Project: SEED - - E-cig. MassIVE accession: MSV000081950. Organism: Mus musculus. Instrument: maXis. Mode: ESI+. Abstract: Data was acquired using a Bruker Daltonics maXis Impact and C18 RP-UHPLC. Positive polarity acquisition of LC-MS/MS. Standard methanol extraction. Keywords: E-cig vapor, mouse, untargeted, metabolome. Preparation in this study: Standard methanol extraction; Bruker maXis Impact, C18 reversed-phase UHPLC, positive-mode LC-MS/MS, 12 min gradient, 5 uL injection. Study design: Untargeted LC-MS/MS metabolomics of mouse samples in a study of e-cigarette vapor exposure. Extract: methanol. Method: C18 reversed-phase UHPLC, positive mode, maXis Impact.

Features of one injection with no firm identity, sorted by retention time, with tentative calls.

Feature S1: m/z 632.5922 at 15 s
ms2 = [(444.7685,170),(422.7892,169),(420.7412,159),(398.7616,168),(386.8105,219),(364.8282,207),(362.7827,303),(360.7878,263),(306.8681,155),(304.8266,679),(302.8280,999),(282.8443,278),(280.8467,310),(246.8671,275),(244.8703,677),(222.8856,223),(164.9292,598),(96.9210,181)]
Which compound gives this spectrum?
Likely inorganic or metal-containing ion.

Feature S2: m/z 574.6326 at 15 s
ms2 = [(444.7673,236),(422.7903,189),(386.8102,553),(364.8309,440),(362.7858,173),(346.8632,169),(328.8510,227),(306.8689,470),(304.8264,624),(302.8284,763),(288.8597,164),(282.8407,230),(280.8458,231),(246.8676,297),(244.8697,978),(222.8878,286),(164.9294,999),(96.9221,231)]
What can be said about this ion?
Likely inorganic or metal-containing ion.

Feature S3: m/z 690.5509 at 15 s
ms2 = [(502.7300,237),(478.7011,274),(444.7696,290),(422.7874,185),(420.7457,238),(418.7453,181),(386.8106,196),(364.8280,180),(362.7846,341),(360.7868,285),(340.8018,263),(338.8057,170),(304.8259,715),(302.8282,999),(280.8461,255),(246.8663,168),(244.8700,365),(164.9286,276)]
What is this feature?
Likely inorganic or metal-containing ion.

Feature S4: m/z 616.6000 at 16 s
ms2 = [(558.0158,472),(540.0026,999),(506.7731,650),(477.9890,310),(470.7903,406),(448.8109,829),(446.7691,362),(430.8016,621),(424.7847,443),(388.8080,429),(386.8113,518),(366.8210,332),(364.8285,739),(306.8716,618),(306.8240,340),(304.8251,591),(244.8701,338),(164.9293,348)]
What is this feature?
Likely inorganic or metal-containing ion.

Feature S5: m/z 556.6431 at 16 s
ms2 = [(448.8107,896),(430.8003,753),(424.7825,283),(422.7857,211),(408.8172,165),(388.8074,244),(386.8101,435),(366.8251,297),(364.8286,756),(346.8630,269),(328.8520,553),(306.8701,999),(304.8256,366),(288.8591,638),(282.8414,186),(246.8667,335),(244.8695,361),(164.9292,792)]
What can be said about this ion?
Likely inorganic or metal-containing ion.

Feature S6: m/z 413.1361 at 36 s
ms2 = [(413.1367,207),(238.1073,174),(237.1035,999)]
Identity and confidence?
Ion C18H25N2O7S+, likely [M+H]+ of C18H24N2O7S; structure open. This scan alone may not settle the call.
Fragment ions: 413.1367 precursor; 237.1035 C12H17N2OS+
Chance of each structure for C18H24N2O7S [M+H]+: Cc1cc(OC2OC(C(=O)O)C(O)C(O)C2O)cc(C)c1NC1=NCCCS1, p=20%; Cc1ccc(OC2OC(C(=O)O)C(O)C(O)C2O)c(C)c1NC1=NCCCS1, p=19%; something else, p=61%

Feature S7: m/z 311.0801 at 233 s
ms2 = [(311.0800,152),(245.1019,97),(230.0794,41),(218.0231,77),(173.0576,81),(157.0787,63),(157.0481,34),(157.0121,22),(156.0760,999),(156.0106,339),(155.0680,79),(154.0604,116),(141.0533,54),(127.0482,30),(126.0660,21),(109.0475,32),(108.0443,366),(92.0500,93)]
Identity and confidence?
Likely Sulfadimethoxine, COc1cc(NS(=O)(=O)c2ccc(N)cc2)nc(OC)n1 (C12H14N4O4S, [M+H]+). Class: Benzene and substituted derivatives.
Fragment ions: 311.0800 precursor; 245.1019 C12H13N4O2+ loss of H2O2S; 218.0231 C6H8N3O4S+ loss of C6H7N; 156.0760 C6H10N3O2+; 156.0106 C6H6NO2S+; 154.0604 C6H8N3O2+; 141.0533 C7H9O3+; 108.0443 C6H6NO+; 92.0500 C6H6N+
Chance of each structure for C12H14N4O4S [M+H]+: Sulfadimethoxine, COc1cc(NS(=O)(=O)c2ccc(N)cc2)nc(OC)n1, p=79%; sulphamoprine, COc1cc(OC)nc(NS(=O)(=O)c2ccc(N)cc2)n1, p=9%; Sulfadoxine, COc1ncnc(NS(=O)(=O)c2ccc(N)cc2)c1OC, p=5%; something else, p=7%

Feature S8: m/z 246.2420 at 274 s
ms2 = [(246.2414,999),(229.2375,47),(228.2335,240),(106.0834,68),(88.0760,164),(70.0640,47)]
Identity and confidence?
The ion is C14H32NO2+.

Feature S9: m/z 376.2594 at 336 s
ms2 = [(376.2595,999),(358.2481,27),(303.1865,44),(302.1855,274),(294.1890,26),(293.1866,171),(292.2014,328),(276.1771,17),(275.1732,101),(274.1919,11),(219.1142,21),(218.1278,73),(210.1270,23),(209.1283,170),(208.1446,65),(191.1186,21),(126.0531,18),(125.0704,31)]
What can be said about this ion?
Likely CC(C)(C)C(=O)Nc1cc(NC(=O)C(C)(C)C)cc(NC(=O)C(C)(C)C)c1 (C21H33N3O3, [M+H]+).
Fragment ions: 376.2595 precursor; 358.2481 C21H32N3O2+ loss of H2O; 302.1855 C17H24N3O2+ loss of C4H10O; 293.1866 C16H25N2O3+ loss of C5H9N; 292.2014 C16H26N3O2+ loss of C5H8O; 275.1732 C16H23N2O2+; 218.1278 C12H16N3O+; 209.1283 C11H17N2O2+; 208.1446 C11H18N3O+; 191.1186 C11H15N2O+; 125.0704 C6H9N2O+
Chance of each structure for C21H33N3O3 [M+H]+: CC(C)(C)C(=O)Nc1cc(NC(=O)C(C)(C)C)cc(NC(=O)C(C)(C)C)c1, p=71%; something else, p=29%

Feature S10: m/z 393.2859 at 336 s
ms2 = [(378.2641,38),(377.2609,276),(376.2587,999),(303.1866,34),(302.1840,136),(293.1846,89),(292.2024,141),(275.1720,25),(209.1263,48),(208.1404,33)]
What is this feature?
Tentatively CC(C)(C)C(=O)Nc1cc(NC(=O)C(C)(C)C)cc(NC(=O)C(C)(C)C)c1 (C21H33N3O3, [M+NH4]+).
Fragment ions: 376.2587 C21H34N3O3+ loss of NH3; 293.1846 C16H25N2O3+; 292.2024 C16H26N3O2+; 209.1263 C11H17N2O2+
Chance of each structure for C21H33N3O3 [M+NH4]+: CC(C)(C)C(=O)Nc1cc(NC(=O)C(C)(C)C)cc(NC(=O)C(C)(C)C)c1, p=67%; N-[3,5-bis(2-methylbutanoylamino)phenyl]-2-methylbutanamide, CCC(C)C(=O)Nc1cc(NC(=O)C(C)CC)cc(NC(=O)C(C)CC)c1, p=5%; something else, p=28%

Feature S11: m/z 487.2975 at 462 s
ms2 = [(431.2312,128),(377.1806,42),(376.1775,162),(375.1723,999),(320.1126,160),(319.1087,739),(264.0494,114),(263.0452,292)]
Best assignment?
Tentatively CC(C)(C)c1cc2c(c(C(C)(C)C)c1)OP(=O)(O)Oc1c(cc(C(C)(C)C)cc1C(C)(C)C)C2 (C29H43O4P, [M+H]+).
Fragment ions: 431.2312 C25H36O4P+ loss of C4H8; 375.1723 C21H28O4P+; 319.1087 C17H20O4P+; 263.0452 C13H12O4P+
Chance of each structure for C29H43O4P [M+H]+: CC(C)(C)c1cc2c(c(C(C)(C)C)c1)OP(=O)(O)Oc1c(cc(C(C)(C)C)cc1C(C)(C)C)C2, p=53%; CC(C)(C)c1ccc2c(C(C)(C)C)c1Cc1c(C(C)(C)C)ccc(c1C(C)(C)C)OP(=O)(O)O2, p=4%; COP1(=O)Oc2c(cc(C(C)(C)C)cc2C(C)(C)C)-c2cc(C(C)(C)C)cc(C(C)(C)C)c2O1, p=4%; CC(C)(C)c1cc2c(c(C(C)(C)C)c1)Cc1c(cc(C(C)(C)C)cc1C(C)(C)C)OP(=O)(O)O2, p=4%; something else, p=35%

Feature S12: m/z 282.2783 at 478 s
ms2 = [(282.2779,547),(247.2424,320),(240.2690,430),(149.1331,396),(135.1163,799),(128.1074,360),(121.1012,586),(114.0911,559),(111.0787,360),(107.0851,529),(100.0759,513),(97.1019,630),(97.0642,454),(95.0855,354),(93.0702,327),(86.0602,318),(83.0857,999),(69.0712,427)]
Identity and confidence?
A weak lead: FA 18:1 amide, C18H35NO, [M+H]+.
Fragment ions: 282.2779 precursor; 247.2424 C18H31+ loss of H2O + NH3; 240.2690 C16H34N+ loss of C2H2O; 149.1331 C11H17+; 135.1163 C10H15+; 128.1074 C7H14NO+; 121.1012 C9H13+; 114.0911 C6H12NO+; 111.0787 C7H11O+; 107.0851 C8H11+; 100.0759 C5H10NO+; 97.1019 C7H13+; 97.0642 C6H9O+; 95.0855 C7H11+; 93.0702 C7H9+; 86.0602 C4H8NO+; 83.0857 C6H11+

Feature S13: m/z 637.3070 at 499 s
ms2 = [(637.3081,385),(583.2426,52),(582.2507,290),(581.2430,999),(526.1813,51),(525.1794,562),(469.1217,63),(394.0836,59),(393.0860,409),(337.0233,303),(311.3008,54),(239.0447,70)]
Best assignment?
Ion formula probably C33H51O8P2+.
Fragment ions: 637.3081 precursor; 581.2430 C29H43O8P2+ loss of C4H8; 525.1794 C25H35O8P2+; 393.0860 C15H23O8P2+
Chance of each structure for C33H50O8P2 [M+H]+: CC(C)(C)c1ccc(OP2(=O)OCC3(CO2)COP(=O)(Oc2ccc(C(C)(C)C)cc2C(C)(C)C)OC3)c(C(C)(C)C)c1, p=47%; something else, p=53%

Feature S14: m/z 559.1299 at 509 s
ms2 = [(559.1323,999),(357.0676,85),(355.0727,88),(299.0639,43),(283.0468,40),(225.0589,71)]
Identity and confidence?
Likely siloxane background ion. This scan alone may not settle the call.

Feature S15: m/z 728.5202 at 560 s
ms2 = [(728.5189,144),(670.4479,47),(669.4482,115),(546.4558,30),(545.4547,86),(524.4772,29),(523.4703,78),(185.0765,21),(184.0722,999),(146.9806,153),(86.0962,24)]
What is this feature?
Ion formula probably C38H76NNaO8P+.
Fragment ions: 728.5189 precursor; 669.4482 C35H67NaO8P+ loss of C3H9N; 146.9806 C2H5NaO4P+
